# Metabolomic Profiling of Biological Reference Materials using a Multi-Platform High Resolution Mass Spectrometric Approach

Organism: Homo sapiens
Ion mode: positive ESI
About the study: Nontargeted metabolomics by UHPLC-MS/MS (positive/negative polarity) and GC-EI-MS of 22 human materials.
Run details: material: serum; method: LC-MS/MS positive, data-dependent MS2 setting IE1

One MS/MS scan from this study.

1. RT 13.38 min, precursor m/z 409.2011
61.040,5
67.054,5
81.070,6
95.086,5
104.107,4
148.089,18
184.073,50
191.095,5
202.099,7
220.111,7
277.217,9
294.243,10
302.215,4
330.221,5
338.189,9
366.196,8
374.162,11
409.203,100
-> Losses from the precursor: HNCO to 366.196. By mass alone: 104.107 C5H14NO+, 95.086 C7H11+, 81.070 C6H9+, 67.054 C5H7+.
